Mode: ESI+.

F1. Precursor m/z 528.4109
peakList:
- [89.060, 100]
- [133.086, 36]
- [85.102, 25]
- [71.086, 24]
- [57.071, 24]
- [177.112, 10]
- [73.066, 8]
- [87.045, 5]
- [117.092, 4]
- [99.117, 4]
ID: [M+NH4]+ of C26H54O9; probably CCCCCCCCCCOCCOCCOCCOCCOCCOCCOCCOCCO or a near isomer. Class: Organooxygen compounds. Observed at 9.9 min.
Chance of each structure for C26H54O9 [M+NH4]+: CCCCCCCCCCOCCOCCOCCOCCOCCOCCOCCOCCO, p=0.71 | other, p=0.29
Peaks: 57.071 C4H9+ | 71.086 C5H11+ | 73.066 C4H9O+ | 85.102 C6H13+ | 87.045 C4H7O2+ | 89.060 C4H9O2+ | 133.086 C6H13O3+ | 177.112 C8H17O4+

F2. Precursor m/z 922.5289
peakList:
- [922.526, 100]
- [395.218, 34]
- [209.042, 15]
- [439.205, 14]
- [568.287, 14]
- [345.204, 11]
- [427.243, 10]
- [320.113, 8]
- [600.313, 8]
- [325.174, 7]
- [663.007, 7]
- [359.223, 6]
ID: The ion is C50H77NNaO13+. Observed at 10.1 min.
Peaks: 209.042 C8H10NaO5+ | 320.113 C16H18NO6+ | 345.204 C19H30NaO4+ | 359.223 C22H31O4+ | 427.243 C33H31+ | 568.287 C27H45NaO11+• | 600.313 C28H49NaO12+• | 922.526 C50H77NNaO13+ (precursor)

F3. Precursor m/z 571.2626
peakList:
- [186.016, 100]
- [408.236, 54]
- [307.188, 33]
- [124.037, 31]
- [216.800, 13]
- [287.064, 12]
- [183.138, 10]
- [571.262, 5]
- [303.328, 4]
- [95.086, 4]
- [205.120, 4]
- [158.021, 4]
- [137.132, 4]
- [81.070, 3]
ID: Tentatively Antimycin A, CCCCCCC1C(=O)OC(C)C(NC(=O)c2cccc(NC=O)c2O)C(=O)OC(C)C1OC(=O)CC(C)C (C28H40N2O9, [M+Na]+). Class: Benzene and substituted derivatives. Observed at 10.0 min.
Chance of each structure for C28H40N2O9 [M+Na]+: Antimycin A, CCCCCCC1C(=O)OC(C)C(NC(=O)c2cccc(NC=O)c2O)C(=O)OC(C)C1OC(=O)CC(C)C, p=0.65 | Antimycin A1a, CCCCCCC1C(=O)OC(C)C(NC(=O)c2cccc(NC=O)c2O)C(=O)OC(C)C1OC(=O)C(C)CC, p=0.14 | CCCCCCC1C(=O)OC(C)C(NC(=O)c2cccc(NC=O)c2O)C(=O)OC(C)C1C(C)(CC)C(=O)O, p=0.03 | other, p=0.18
Peaks: 95.086 C7H11+ | 124.037 C4H7NNaO2+ | 183.138 C11H19O2+ | 186.016 C8H5NNaO3+ | 205.120 C11H18NaO2+ | 287.064 C12H12N2NaO5+ | 307.188 C16H28NaO4+ | 408.236 C20H35NNaO6+ | 571.262 C28H40N2NaO9+ (precursor)

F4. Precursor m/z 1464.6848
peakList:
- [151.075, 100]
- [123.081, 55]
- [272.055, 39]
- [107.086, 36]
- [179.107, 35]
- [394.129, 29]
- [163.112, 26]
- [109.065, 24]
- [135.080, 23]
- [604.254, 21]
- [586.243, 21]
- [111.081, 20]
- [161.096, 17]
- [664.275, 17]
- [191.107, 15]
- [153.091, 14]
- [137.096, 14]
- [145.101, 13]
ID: Low-mass fragments fit 163.112 C11H15O+, 161.096 C11H13O+, 145.101 C11H13+, 137.096 C9H13O+, 135.080 C9H11O+, 123.081 C8H11O+, 111.081 C7H11O+, 109.065 C7H9O+, 107.086 C8H11+. Observed at 10.0 min.

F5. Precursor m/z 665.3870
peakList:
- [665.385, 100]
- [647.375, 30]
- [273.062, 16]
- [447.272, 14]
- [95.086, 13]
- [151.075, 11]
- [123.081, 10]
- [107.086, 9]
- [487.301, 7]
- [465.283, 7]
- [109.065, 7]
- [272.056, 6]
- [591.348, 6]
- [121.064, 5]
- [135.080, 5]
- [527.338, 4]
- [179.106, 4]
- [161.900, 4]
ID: The ion is C34H58NaO11+. Class: Fatty Acyls. Observed at 10.1 min.
Peaks: 95.086 C7H11+ | 107.086 C8H11+ | 109.065 C7H9O+ | 121.064 C8H9O+ | 123.081 C8H11O+ | 135.080 C9H11O+ | 151.075 C9H11O2+ | 447.272 C24H40NaO6+ | 465.283 C24H42NaO7+ | 527.338 C32H47O6+ | 665.385 C34H58NaO11+ (precursor)

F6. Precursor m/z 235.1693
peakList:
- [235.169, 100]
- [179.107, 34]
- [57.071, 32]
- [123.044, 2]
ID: Tentatively 3,5-Ditert-butyl-4-hydroxybenzaldehyde, CC(C)(C)c1cc(C=O)cc(C(C)(C)C)c1O (C15H22O2, [M+H]+). Observed at 10.0 min.
Chance of each structure for C15H22O2 [M+H]+: 3,5-Ditert-butyl-4-hydroxybenzaldehyde, CC(C)(C)c1cc(C=O)cc(C(C)(C)C)c1O, p=0.59 | 3,5-Di-tert-butylsalicylaldehyde, CC(C)(C)c1cc(C=O)c(O)c(C(C)(C)C)c1, p=0.06 | other, p=0.35
Peaks: 57.071 C4H9+ | 123.044 C7H7O2+ | 179.107 C11H15O2+ loss of C4H8 | 235.169 C15H23O2+ (precursor)

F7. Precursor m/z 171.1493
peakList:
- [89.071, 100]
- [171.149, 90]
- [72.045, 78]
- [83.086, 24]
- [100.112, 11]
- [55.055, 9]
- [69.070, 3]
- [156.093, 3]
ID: Likely formula C9H18N2O ([M+H]+, ion C9H19N2O+). Observed at 10.2 min.
Chance of each structure for C9H18N2O [M+H]+: 3-Cyclohexyl-1,1-dimethylurea, CN(C)C(=O)NC1CCCCC1, p=0.15 | other, p=0.85
Peaks: 55.055 C4H7+ | 72.045 C3H6NO+ loss of C6H13N | 83.086 C6H11+ loss of C3H8N2O | 89.071 C3H9N2O+ loss of C6H10 | 100.112 C6H14N+ loss of C3H5NO | 171.149 C9H19N2O+ (precursor)

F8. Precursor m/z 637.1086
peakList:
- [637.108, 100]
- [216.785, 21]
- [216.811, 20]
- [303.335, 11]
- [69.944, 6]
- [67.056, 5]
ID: Reads as inorganic or metal-containing ion. Observed at 10.3 min.

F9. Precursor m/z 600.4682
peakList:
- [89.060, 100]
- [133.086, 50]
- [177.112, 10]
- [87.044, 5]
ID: [M+NH4]+ of C30H62O10; probably Polidocanol, CCCCCCCCCCCCOCCOCCOCCOCCOCCOCCOCCOCCOCCO or a near isomer. Observed at 10.4 min.
Chance of each structure for C30H62O10 [M+NH4]+: Polidocanol, CCCCCCCCCCCCOCCOCCOCCOCCOCCOCCOCCOCCOCCO, p=0.88 | other, p=0.12
Peaks: 87.044 C4H7O2+ | 89.060 C4H9O2+ | 133.086 C6H13O3+ | 177.112 C8H17O4+

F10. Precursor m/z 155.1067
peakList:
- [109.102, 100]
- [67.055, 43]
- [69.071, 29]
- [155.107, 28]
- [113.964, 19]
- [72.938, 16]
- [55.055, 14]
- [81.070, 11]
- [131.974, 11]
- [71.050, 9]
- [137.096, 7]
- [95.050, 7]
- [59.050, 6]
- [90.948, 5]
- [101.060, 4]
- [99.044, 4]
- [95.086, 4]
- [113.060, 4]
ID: Likely formula C9H14O2 ([M+H]+, ion C9H15O2+). Observed at 9.9 min.
Peaks: 55.055 C4H7+ | 59.050 C3H7O+ loss of C6H8O | 67.055 C5H7+ loss of C4H8O2 | 69.071 C5H9+ loss of C4H6O2 | 71.050 C4H7O+ loss of C5H8O | 81.070 C6H9+ loss of C3H6O2 | 95.050 C6H7O+ loss of C3H8O | 99.044 C5H7O2+ loss of C4H8 | 101.060 C5H9O2+ loss of C4H6 | 109.102 C8H13+ loss of CH2O2 | 137.096 C9H13O+ loss of H2O | 155.107 C9H15O2+ (precursor)

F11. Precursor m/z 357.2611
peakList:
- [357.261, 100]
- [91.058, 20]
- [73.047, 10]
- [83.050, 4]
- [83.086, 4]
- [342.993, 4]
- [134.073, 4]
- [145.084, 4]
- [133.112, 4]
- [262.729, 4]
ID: The ion is C18H38NaO5+. This ion alone may not settle the call. Observed at 10.0 min.

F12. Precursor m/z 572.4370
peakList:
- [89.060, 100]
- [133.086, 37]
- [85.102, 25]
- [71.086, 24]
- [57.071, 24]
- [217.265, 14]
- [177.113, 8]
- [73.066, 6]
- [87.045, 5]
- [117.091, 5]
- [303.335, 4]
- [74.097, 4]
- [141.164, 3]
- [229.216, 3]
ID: Tentatively CCCCCCCCCCOCCOCCOCCOCCOCCOCCOCCOCCOCCO or a related isomer (C28H58O10, [M+NH4]+). Observed at 9.9 min.
Chance of each structure for C28H58O10 [M+NH4]+: CCCCCCCCCCOCCOCCOCCOCCOCCOCCOCCOCCOCCO, p=0.52 | CC(C)CCCCCCCOCCOCCOCCOCCOCCOCCOCCOCCOCCO, p=0.04 | other, p=0.44
Peaks: 57.071 C4H9+ | 71.086 C5H11+ | 73.066 C4H9O+ | 85.102 C6H13+ | 87.045 C4H7O2+ | 89.060 C4H9O2+ | 117.091 C6H13O2+ | 133.086 C6H13O3+ | 177.113 C8H17O4+

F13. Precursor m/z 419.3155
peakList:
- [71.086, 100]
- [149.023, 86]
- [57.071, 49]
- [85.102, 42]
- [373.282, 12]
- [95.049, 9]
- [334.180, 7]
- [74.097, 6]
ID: Likely formula C26H42O4 ([M+H]+, ion C26H43O4+). Class: Benzene and substituted derivatives. Observed at 9.9 min.
Chance of each structure for C26H42O4 [M+H]+: Diisononyl phthalate, CC(C)CCCCCCOC(=O)c1ccccc1C(=O)OCCCCCCC(C)C, p=0.30 | Bis(3,5,5-trimethylhexyl) phthalate, CC(CCOC(=O)c1ccccc1C(=O)OCCC(C)CC(C)(C)C)CC(C)(C)C, p=0.05 | bis(2,4-dimethylheptyl) benzene-1,2-dicarboxylate, CCCC(C)CC(C)COC(=O)c1ccccc1C(=O)OCC(C)CC(C)CCC, p=0.03 | other, p=0.62
Peaks: 57.071 C4H9+ | 71.086 C5H11+ | 85.102 C6H13+ | 95.049 C6H7O+ | 149.023 C8H5O3+

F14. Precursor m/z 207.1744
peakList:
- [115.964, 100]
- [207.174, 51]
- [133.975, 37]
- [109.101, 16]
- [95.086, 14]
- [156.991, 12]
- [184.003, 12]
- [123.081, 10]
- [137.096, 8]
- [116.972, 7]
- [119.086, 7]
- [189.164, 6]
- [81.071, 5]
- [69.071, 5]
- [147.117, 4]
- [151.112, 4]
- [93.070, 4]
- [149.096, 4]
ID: Likely formula C14H22O ([M+H]+, ion C14H23O+). Much of the strong signal is not assigned to this ion. Observed at 10.1 min.

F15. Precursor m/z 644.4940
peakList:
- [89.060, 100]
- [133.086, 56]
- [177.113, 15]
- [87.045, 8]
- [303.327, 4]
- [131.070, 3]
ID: Likely formula C32H66O11 ([M+NH4]+, ion C32H70NO11+). Class: Organooxygen compounds. Observed at 10.4 min.
Chance of each structure for C32H66O11 [M+NH4]+: CCCCCCCCCCCCOCCOCCOCCOCCOCCOCCOCCOCCOCCOCCO, p=0.37 | CC(C)CC(C)CC(CC(C)C)OCCOCCOCCOCCOCCOCCOCCOCCOCCOCCO, p=0.06 | CCCCCCCCCCC(C)OCCOCCOCCOCCOCCOCCOCCOCCOCCOCCO (in silico), p=0.04 | other, p=0.53
Peaks: 87.045 C4H7O2+ | 89.060 C4H9O2+ | 133.086 C6H13O3+ | 177.113 C8H17O4+

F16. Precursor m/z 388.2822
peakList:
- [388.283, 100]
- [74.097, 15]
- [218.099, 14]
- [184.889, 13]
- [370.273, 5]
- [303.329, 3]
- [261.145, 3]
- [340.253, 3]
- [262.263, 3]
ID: Neutral losses: H2O to 370.273. Low-mass fragments fit 74.097 C4H12N+. Observed at 10.1 min.

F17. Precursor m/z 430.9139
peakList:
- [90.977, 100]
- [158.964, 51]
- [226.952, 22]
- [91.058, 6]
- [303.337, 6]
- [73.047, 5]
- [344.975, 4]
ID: Likely salt cluster ion: C6H6O12Na7+. Observed at 10.3 min.

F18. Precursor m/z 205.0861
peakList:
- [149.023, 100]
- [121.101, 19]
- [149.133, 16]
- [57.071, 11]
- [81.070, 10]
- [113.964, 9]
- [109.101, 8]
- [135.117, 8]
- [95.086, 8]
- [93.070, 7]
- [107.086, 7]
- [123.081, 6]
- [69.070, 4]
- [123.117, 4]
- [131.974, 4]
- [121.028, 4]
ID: Tentatively Monobutyl phthalate, CCCCOC(=O)c1ccccc1C(=O)O (C12H14O4, [M+H-H2O]+). Class: Benzene and substituted derivatives. Observed at 10.3 min.
Chance of each structure for C12H14O4 [M+H-H2O]+: Monobutyl phthalate, CCCCOC(=O)c1ccccc1C(=O)O, p=0.56 | other, p=0.44
Peaks: 57.071 C4H9+ | 69.070 C5H9+ | 81.070 C6H9+ | 93.070 C7H9+ | 107.086 C8H11+ loss of C4H2O3 | 121.101 C9H13+ loss of C3O3 | 123.081 C8H11O+ loss of C4H2O2 | 149.023 C8H5O3+ loss of C4H8

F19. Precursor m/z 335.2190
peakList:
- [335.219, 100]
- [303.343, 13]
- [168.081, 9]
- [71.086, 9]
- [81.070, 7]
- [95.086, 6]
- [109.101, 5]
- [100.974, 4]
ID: Tentative composition C18H32NaO4+. The call may need more than this one scan. Observed at 10.1 min.

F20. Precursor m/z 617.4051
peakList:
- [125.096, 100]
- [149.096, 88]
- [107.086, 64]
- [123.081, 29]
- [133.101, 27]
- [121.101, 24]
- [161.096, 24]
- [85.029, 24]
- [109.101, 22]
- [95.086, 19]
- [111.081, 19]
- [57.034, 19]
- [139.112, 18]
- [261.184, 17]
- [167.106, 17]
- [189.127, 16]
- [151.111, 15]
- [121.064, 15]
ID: Tentative composition C36H57O8+. Observed at 10.0 min.
Peaks: 57.034 C3H5O+ | 85.029 C4H5O2+ | 95.086 C7H11+ | 107.086 C8H11+ | 109.101 C8H13+ | 111.081 C7H11O+ | 121.064 C8H9O+ | 121.101 C9H13+ | 123.081 C8H11O+ | 125.096 C8H13O+ | 133.101 C10H13+ | 139.112 C9H15O+ | 149.096 C10H13O+ | 151.111 C10H15O+ | 161.096 C11H13O+ | 167.106 C10H15O2+ | 261.184 C17H25O2+

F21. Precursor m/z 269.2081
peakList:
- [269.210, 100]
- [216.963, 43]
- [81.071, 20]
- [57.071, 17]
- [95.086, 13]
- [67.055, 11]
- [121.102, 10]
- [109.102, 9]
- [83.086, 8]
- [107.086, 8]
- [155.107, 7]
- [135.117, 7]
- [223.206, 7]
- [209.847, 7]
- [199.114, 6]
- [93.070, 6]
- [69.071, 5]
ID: Unassigned. Observed at 9.9 min.

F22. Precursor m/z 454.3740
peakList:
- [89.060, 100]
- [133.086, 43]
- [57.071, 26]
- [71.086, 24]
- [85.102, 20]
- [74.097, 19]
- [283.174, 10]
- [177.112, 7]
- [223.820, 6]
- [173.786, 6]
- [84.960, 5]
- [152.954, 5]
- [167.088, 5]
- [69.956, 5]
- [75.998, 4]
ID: Tentatively CCCCCCCCCCCOCCOCCOCCOCCOCCOCCO or a related isomer (C23H48O7, [M+NH4]+). Class: Organooxygen compounds. Observed at 10.2 min.
Chance of each structure for C23H48O7 [M+NH4]+: CCCCCCCCCCCOCCOCCOCCOCCOCCOCCO, p=0.65 | other, p=0.35
Peaks: 57.071 C4H9+ | 71.086 C5H11+ | 85.102 C6H13+ | 89.060 C4H9O2+ | 133.086 C6H13O3+ | 177.112 C8H17O4+

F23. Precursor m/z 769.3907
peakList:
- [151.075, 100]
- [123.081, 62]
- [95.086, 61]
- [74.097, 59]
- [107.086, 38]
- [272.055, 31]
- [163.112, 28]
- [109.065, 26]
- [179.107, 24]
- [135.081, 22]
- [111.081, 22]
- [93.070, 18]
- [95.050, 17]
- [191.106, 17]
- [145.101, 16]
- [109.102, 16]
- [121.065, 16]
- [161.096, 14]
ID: Tentatively CCCNCc1c2c(O)c3c(O)c(C)c4c(c3c1O)C(=O)C(C)(OC=CC(OC)C(C)C(OC(C)=O)C(C)C(O)C(C)C(O)C(C)C=CC=C(C)C(=O)N2)O4 or a related isomer (C41H56N2O12, [M+H]+). Observed at 9.9 min.
Chance of each structure for C41H56N2O12 [M+H]+: CCN(CC)C(=O)COc1cc2c(O)c3c(O)c(C)c4c(c13)C(=O)C(C)(OC=CC(OC)C(C)C(O)C(C)C(O)C(C)C(O)C(C)C=CC=C(C)C(=O)N2)O4, p=0.29 | CCCNCc1c2c(O)c3c(O)c(C)c4c(c3c1O)C(=O)C(C)(OC=CC(OC)C(C)C(OC(C)=O)C(C)C(O)C(C)C(O)C(C)C=CC=C(C)C(=O)N2)O4, p=0.07 | other, p=0.64
Peaks: 74.097 C4H12N+ | 93.070 C7H9+ | 95.050 C6H7O+ | 95.086 C7H11+ | 107.086 C8H11+ | 109.065 C7H9O+ | 109.102 C8H13+ | 111.081 C7H11O+ | 121.065 C8H9O+ | 123.081 C8H11O+ | 135.081 C9H11O+ | 145.101 C11H13+ | 151.075 C9H11O2+ | 161.096 C11H13O+ | 163.112 C11H15O+ | 179.107 C11H15O2+ | 191.106 C12H15O2+ | 272.055 C14H10NO5+

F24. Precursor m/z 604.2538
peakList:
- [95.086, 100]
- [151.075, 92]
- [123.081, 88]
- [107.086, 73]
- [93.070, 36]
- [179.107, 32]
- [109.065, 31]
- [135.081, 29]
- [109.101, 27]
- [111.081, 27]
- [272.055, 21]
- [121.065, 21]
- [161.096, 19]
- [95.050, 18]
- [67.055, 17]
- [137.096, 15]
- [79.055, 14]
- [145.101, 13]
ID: Tentative composition C34H38NO9+. Observed at 10.0 min.
Chance of each structure for C34H41NO11 [M+H-2H2O]+: Demethyl-desacetyl-rifamycin S, CC1=CC=CC(C)C(O)C(C)C(O)C(C)C(O)C(C)C(O)C=COC2(C)Oc3c(C)c(O)c4c(c3C2=O)C(=O)C=C(NC1=O)C4=O, p=0.10 | other, p=0.90
Peaks: 67.055 C5H7+ | 79.055 C6H7+ | 93.070 C7H9+ | 95.050 C6H7O+ | 95.086 C7H11+ | 107.086 C8H11+ | 109.065 C7H9O+ | 109.101 C8H13+ | 111.081 C7H11O+ | 121.065 C8H9O+ | 123.081 C8H11O+ | 135.081 C9H11O+ | 137.096 C9H13O+ | 145.101 C11H13+ | 151.075 C9H11O2+ | 161.096 C11H13O+ | 179.107 C11H15O2+

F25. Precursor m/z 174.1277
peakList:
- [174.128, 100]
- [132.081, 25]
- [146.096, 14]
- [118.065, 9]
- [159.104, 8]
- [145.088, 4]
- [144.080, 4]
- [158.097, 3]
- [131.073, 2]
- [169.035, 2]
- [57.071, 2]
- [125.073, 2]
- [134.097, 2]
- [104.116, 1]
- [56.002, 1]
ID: [M+H]+ of C12H15N; probably 2,2,4-Trimethyl-1,2-dihydroquinoline, CC1=CC(C)(C)Nc2ccccc21 or a near isomer. Observed at 10.0 min.
Chance of each structure for C12H15N [M+H]+: 2,2,4-Trimethyl-1,2-dihydroquinoline, CC1=CC(C)(C)Nc2ccccc21, p=0.47 | other, p=0.53
Peaks: 57.071 C4H9+ | 118.065 C8H8N+ loss of C4H8 | 132.081 C9H10N+ loss of C3H6 | 134.097 C9H12N+ loss of C3H4 | 144.080 C10H10N+ loss of C2H6 | 145.088 C10H11N+• | 146.096 C10H12N+ loss of C2H4 | 158.097 C11H12N+ loss of CH4 | 159.104 C11H13N+• | 174.128 C12H16N+ (precursor)

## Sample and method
Mass spectrometer: Q Exactive HF
Preparation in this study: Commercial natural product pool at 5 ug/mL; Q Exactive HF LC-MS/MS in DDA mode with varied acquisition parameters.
Dose: 5 ug/mL
Method: DDA, AGC target 1E5
Material: commercial natural products pool
Study: LC-MS/MS DDA Method Optimization Natural Products
Accession: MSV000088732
